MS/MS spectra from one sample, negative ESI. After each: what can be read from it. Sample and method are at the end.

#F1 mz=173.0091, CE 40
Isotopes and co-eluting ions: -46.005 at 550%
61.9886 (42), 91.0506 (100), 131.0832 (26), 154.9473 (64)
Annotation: Tentative composition C6H5O6-. Much of the strong signal is not assigned to this ion. Elutes at 4.1 min.

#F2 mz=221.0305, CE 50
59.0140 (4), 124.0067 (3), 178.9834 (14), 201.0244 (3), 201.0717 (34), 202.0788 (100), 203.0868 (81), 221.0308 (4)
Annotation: Ion formula C7H9O8-; adduct and structure open. Another ion of the same compound would help confirm this. Much of the strong signal is not assigned to this ion. Elutes at 4.1 min.

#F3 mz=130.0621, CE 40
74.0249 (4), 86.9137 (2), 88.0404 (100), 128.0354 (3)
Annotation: Ion C4H8N3O2-, likely [M-H]- of C4H9N3O2; structure open. Estimated probability 0.86. Elutes at 4.1 min.
Possible structures for C4H9N3O2 [M-H]- (probability): 0.15 Creatine, CN(CC(=O)O)C(=N)N | 0.85 other
Peak formulas, by exact mass: 88.0404: C3H6NO2- (loss of CH2N2)

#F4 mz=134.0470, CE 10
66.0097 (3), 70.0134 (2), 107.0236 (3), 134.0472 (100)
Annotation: Ion C5H4N5-, likely [M-H]- of C5H5N5; structure open. Estimated probability 0.78. Elutes at 4.2 min.

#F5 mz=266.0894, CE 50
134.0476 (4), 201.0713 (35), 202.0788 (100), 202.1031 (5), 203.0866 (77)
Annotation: Tentative composition C10H12N5O4-. Much of the strong signal is not assigned to this ion. Elutes at 4.2 min.

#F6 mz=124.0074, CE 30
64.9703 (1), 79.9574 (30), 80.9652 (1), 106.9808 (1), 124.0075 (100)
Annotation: Likely Taurine, NCCS(=O)(=O)O (C2H7NO3S, [M-H]-). Likely class: Organic sulfonic acids and derivatives. Estimated probability 0.77. Elutes at 4.2 min.
Possible structures for C2H7NO3S [M-H]- (probability): 0.77 Taurine, NCCS(=O)(=O)O | 0.23 other

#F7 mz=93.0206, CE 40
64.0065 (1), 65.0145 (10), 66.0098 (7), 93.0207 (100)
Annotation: Ion C3HN4-, likely [M-H]- of C3H2N4; structure open. Elutes at 4.2 min.

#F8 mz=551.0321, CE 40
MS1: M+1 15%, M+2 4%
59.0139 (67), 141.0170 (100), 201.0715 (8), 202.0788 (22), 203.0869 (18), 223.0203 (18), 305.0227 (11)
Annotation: Probably not a sample metabolite as such: salt cluster ion, C14H21O14Na6-. Estimated probability 0.60. Elutes at 4.2 min.

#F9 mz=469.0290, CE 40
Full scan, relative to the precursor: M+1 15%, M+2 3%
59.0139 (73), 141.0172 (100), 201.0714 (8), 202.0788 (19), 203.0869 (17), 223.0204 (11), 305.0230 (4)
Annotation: Probably not a sample metabolite as such: salt cluster ion, C12H18O12Na5-. Estimated probability 0.92. Elutes at 4.2 min.

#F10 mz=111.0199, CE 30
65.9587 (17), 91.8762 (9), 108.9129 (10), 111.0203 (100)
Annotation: Tentative composition C4H3N2O2-. Elutes at 4.2 min.

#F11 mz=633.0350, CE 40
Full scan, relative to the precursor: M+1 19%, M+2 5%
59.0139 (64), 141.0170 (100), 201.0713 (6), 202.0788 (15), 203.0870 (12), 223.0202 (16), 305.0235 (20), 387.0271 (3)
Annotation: Tentative composition C16H24N2NaO19P2-. Another ion of the same compound would help confirm this. Estimated probability 0.57. Elutes at 4.2 min.
Peak formulas, by exact mass: 141.0170: C4H6NaO4- | 59.0139: C2H3O2-

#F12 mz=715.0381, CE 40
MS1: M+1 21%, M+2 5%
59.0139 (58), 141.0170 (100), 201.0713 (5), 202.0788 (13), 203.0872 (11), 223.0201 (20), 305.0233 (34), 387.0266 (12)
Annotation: Probably not a sample metabolite as such: salt cluster ion, C18H27O18Na8-. Estimated probability 0.56. Elutes at 4.2 min.

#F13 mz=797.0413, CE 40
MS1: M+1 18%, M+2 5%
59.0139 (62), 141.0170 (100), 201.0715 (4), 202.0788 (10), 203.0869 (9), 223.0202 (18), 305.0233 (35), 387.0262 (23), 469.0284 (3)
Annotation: Probably not a sample metabolite as such: salt cluster ion, C20H30O20Na9-. Estimated probability 0.82. Elutes at 4.3 min.

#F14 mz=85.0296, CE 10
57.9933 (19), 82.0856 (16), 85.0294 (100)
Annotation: Ion formula C4H5O2-; adduct and structure open. A better scan would help confirm this. Elutes at 4.3 min.

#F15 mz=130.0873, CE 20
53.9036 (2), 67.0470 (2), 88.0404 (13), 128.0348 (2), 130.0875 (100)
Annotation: Ion C6H12NO2-, likely [M-H]- of C6H13NO2; structure open. Estimated probability 0.89. Elutes at 4.3 min.
Peak formulas, by exact mass: 130.0875: C6H12NO2- precursor | 88.0404: C3H6NO2- (loss of C3H6)

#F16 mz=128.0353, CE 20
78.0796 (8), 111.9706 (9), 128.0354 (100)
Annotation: Tentative composition C5H6NO3-. A better scan would help confirm this. Elutes at 4.3 min.

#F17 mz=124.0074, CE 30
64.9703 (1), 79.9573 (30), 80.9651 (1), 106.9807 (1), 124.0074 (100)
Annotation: Likely Taurine, NCCS(=O)(=O)O (C2H7NO3S, [M-H]-). Likely class: Organic sulfonic acids and derivatives. Estimated probability 0.77. Elutes at 4.3 min.
Possible structures for C2H7NO3S [M-H]- (probability): 0.77 Taurine, NCCS(=O)(=O)O | 0.23 other

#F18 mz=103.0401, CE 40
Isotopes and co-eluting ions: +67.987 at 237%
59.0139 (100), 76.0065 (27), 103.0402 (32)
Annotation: Ion formula C4H7O3-; adduct and structure open. A better scan would help confirm this. Estimated probability 0.98. Elutes at 4.3 min.
Peak formulas, by exact mass: 103.0402: C4H7O3- precursor | 59.0139: C2H3O2- (loss of C2H4O)

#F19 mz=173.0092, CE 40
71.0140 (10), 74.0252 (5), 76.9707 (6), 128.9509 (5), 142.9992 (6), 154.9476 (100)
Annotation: Ion formula C6H5O6-; adduct and structure open. A better scan would help confirm this. Much of the strong signal is not assigned to this ion. The spectrum may be mixed. Elutes at 4.3 min.

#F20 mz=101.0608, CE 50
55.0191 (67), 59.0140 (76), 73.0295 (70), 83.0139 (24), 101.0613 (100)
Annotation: [M-H]- of C5H10O2; best candidate, uncertain: Ethyl propionate, CCOC(=O)CC. Estimated probability 0.64. Elutes at 4.3 min.
Possible structures for C5H10O2 [M-H]- (probability): 0.64 Ethyl propionate, CCOC(=O)CC | 0.04 2-methylbutanoate, CCC(C)C(=O)O | 0.32 other
Peak formulas, by exact mass: 101.0613: C5H9O2- precursor | 73.0295: C3H5O2- (loss of C2H4) | 59.0140: C2H3O2- (loss of C3H6) | 55.0191: C3H3O- (loss of C2H6O)

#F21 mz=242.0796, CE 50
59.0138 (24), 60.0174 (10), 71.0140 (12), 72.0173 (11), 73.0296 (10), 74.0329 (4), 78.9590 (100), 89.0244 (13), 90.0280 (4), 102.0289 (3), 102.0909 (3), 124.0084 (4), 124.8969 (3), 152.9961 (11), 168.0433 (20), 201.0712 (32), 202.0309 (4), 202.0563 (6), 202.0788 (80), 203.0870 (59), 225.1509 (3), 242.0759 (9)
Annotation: Ion formula C7H17NO6P-; adduct and structure open. A better scan would help confirm this. The spectrum may be mixed. Elutes at 4.3 min.

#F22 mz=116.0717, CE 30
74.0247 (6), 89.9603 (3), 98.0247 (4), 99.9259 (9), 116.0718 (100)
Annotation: Ion C5H10NO2-, likely [M-H]- of C5H11NO2; structure open. Elutes at 4.3 min.

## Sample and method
Mass spectrometer: Thermo Orbitrap Exploris 120
This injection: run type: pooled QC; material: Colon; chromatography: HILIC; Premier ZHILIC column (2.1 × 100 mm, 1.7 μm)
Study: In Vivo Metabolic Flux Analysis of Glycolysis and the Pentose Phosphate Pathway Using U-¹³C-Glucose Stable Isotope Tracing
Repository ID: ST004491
